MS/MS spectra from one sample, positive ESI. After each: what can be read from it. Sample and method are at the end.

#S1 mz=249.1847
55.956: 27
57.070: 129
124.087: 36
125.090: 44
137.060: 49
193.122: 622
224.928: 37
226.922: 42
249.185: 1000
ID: Tentatively 3',5'-Bis(tert-butyl)-4'-hydroxyacetophenone, CC(=O)c1cc(C(C)(C)C)c(O)c(C(C)(C)C)c1 (C16H24O2, [M+H]+). RT = 374 s.
Structure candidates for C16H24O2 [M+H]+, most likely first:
  3',5'-Bis(tert-butyl)-4'-hydroxyacetophenone, CC(=O)c1cc(C(C)(C)C)c(O)c(C(C)(C)C)c1 (0.70)
  methyl 3,5-ditert-butylbenzoate, COC(=O)c1cc(C(C)(C)C)cc(C(C)(C)C)c1 (0.06)
  3,5-ditert-butyl-2-methoxybenzaldehyde, COc1c(C=O)cc(C(C)(C)C)cc1C(C)(C)C (0.04)
  other (0.20)
Peak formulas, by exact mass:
  m/z 57.070 C4H9+
  m/z 137.060 C8H9O2+
  m/z 193.122 C12H17O2+ loss of C4H8
  m/z 249.185 C16H25O2+ precursor

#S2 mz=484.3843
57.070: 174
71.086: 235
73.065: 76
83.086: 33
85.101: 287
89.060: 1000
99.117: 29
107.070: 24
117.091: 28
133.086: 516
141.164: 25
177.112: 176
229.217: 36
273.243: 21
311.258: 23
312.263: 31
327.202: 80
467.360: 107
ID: [M+NH4]+ of C24H50O8; a weak lead is CCCCCCCCCCOCCOCCOCCOCCOCCOCCOCCO or something close to it. RT = 373 s.
Structure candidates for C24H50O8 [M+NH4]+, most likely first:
  CCCCCCCCCCOCCOCCOCCOCCOCCOCCOCCO (0.68)
  other (0.32)
Peak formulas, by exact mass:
  m/z 57.070 C4H9+
  m/z 71.086 C5H11+
  m/z 73.065 C4H9O+
  m/z 85.101 C6H13+
  m/z 89.060 C4H9O2+
  m/z 133.086 C6H13O3+
  m/z 177.112 C8H17O4+
  m/z 327.202 C14H31O8+
  m/z 467.360 C24H51O8+ loss of NH3

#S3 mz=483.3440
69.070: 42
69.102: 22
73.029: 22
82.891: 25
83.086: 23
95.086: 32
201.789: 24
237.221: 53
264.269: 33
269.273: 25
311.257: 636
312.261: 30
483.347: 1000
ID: Ion formula probably C29H48NaO4+. This ion alone may not settle the call. RT = 377 s.
Peak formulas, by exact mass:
  m/z 69.070 C5H9+
  m/z 95.086 C7H11+
  m/z 237.221 C16H29O+
  m/z 483.347 C29H48NaO4+ precursor

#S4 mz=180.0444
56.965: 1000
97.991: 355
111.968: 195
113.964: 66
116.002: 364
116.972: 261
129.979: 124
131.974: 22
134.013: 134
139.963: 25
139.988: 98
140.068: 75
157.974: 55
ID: Reads as calcium adduct ion (CaC6H10N3O+). RT = 374 s

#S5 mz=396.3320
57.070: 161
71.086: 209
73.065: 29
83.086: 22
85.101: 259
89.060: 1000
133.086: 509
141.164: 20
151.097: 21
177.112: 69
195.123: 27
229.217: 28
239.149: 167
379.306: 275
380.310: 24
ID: [M+NH4]+ of C20H42O6; a weak lead is 2-[2-[2-[2-(2-decoxyethoxy)ethoxy]ethoxy]ethoxy]ethanol, CCCCCCCCCCOCCOCCOCCOCCOCCO or something close to it. RT = 373 s.
Structure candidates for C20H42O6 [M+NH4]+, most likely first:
  2-[2-[2-[2-(2-decoxyethoxy)ethoxy]ethoxy]ethoxy]ethanol, CCCCCCCCCCOCCOCCOCCOCCOCCO (0.53)
  CCCCC(C)CCCCOCCOCCOCCOCCOCCO (0.06)
  CCCCCCC(C)CCOCCOCCOCCOCCOCCO (0.05)
  CC(C)CCCCCCCOCCOCCOCCOCCOCCO (0.04)
  CCCCCC(C)CCCOCCOCCOCCOCCOCCO (0.04)
  other (0.28)
Peak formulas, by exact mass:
  m/z 57.070 C4H9+
  m/z 71.086 C5H11+
  m/z 85.101 C6H13+
  m/z 89.060 C4H9O2+
  m/z 133.086 C6H13O3+
  m/z 177.112 C8H17O4+
  m/z 239.149 C10H23O6+
  m/z 379.306 C20H43O6+ loss of NH3

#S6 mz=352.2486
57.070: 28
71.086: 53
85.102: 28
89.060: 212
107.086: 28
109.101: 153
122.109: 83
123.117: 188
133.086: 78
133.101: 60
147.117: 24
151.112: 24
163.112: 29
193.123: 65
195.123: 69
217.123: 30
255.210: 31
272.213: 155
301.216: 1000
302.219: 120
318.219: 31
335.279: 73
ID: Ion formula probably C20H34NO4+. RT = 371 s

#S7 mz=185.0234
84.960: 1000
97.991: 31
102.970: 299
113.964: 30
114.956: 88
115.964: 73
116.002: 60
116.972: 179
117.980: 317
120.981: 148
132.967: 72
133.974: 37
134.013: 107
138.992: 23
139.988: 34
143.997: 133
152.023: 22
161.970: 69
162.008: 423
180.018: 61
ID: Likely inorganic or metal-containing ion. RT = 371 s

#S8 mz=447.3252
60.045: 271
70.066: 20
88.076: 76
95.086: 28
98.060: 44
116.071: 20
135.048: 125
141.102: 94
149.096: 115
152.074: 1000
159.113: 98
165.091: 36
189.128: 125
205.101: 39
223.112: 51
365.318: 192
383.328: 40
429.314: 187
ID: Losses from the precursor: H2O to 429.314. Small ions: 159.113 C7H15N2O2+, 149.096 C10H13O+, 141.102 C7H13N2O+, 88.076 C4H10NO+, 60.045 C2H6NO+. Tentative formulas, best first: C23H47N2O4S+ 0.37. RT = 370 s

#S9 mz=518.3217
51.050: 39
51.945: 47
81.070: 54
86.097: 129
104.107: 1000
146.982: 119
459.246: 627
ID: Probably LPC 16:0, C24H50NO7P, as [M+Na]+. RT = 378 s.
Peak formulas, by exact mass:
  m/z 81.070 C6H9+
  m/z 86.097 C5H12N+
  m/z 104.107 C5H14NO+
  m/z 146.982 C2H5NaO4P+
  m/z 459.246 C21H41NaO7P+ loss of C3H9N

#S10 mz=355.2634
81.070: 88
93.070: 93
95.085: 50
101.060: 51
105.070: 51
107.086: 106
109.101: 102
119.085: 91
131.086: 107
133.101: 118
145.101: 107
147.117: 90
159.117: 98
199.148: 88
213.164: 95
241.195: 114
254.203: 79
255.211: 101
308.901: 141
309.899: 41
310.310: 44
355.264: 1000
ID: Likely formula C24H38O4 ([M+H-2H2O]+, ion C24H35O2+). RT = 375 s.
Structure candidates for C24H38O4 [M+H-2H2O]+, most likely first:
  Apocholic acid, CC(CCC(=O)O)C1CCC2=C3CCC4CC(O)CCC4(C)C3CC(O)C21C (0.09)
  CC(CCC(=O)O)=C1CCC2C3C(O)CC4CC(O)CCC4(C)C3CCC12C (0.04)
  other (0.87)
Peak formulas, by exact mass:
  m/z 81.070 C6H9+
  m/z 93.070 C7H9+
  m/z 95.085 C7H11+
  m/z 101.060 C5H9O2+
  m/z 105.070 C8H9+
  m/z 107.086 C8H11+
  m/z 109.101 C8H13+
  m/z 119.085 C9H11+
  m/z 131.086 C10H11+
  m/z 133.101 C10H13+
  m/z 145.101 C11H13+
  m/z 147.117 C11H15+
  m/z 159.117 C12H15+
  m/z 199.148 C15H19+
  m/z 213.164 C16H21+
  m/z 241.195 C18H25+
  m/z 254.203 C19H26+•
  m/z 255.211 C19H27+
  m/z 355.264 C24H35O2+ precursor

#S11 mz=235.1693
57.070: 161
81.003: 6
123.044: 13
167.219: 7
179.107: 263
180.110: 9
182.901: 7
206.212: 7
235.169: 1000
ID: [M+H]+ of C15H22O2, probably 3,5-Ditert-butyl-4-hydroxybenzaldehyde, CC(C)(C)c1cc(C=O)cc(C(C)(C)C)c1O. RT = 372 s.
Structure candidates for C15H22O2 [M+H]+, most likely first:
  3,5-Ditert-butyl-4-hydroxybenzaldehyde, CC(C)(C)c1cc(C=O)cc(C(C)(C)C)c1O (0.79)
  3,5-Di-tert-butylsalicylaldehyde, CC(C)(C)c1cc(C=O)c(O)c(C(C)(C)C)c1 (0.06)
  other (0.15)
Peak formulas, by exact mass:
  m/z 57.070 C4H9+
  m/z 123.044 C7H7O2+
  m/z 179.107 C11H15O2+ loss of C4H8
  m/z 235.169 C15H23O2+ precursor

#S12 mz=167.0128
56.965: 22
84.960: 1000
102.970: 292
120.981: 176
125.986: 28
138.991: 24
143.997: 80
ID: Likely inorganic or metal-containing ion. RT = 376 s

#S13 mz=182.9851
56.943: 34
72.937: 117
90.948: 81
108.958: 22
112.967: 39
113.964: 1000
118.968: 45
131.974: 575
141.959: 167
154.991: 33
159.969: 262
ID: Likely inorganic or metal-containing ion. RT = 377 s

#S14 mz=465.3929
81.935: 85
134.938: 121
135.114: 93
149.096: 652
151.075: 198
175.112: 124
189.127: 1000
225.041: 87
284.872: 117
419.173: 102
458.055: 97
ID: Likely formula C29H52O4 ([M+H]+, ion C29H53O4+). RT = 374 s.
Peak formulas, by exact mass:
  m/z 149.096 C10H13O+
  m/z 151.075 C9H11O2+
  m/z 175.112 C12H15O+
  m/z 189.127 C13H17O+

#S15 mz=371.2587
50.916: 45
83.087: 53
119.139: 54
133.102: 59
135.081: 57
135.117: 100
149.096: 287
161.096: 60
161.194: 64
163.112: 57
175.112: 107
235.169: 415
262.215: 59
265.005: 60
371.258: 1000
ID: Ion formula probably C24H35O3+. RT = 371 s.
Peak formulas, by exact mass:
  m/z 133.102 C10H13+
  m/z 135.081 C9H11O+
  m/z 135.117 C10H15+
  m/z 149.096 C10H13O+
  m/z 161.096 C11H13O+
  m/z 163.112 C11H15O+
  m/z 175.112 C12H15O+
  m/z 235.169 C15H23O2+
  m/z 371.258 C24H35O3+ precursor

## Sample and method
Species: Rattus norvegicus
MS platform: maXis
Preparation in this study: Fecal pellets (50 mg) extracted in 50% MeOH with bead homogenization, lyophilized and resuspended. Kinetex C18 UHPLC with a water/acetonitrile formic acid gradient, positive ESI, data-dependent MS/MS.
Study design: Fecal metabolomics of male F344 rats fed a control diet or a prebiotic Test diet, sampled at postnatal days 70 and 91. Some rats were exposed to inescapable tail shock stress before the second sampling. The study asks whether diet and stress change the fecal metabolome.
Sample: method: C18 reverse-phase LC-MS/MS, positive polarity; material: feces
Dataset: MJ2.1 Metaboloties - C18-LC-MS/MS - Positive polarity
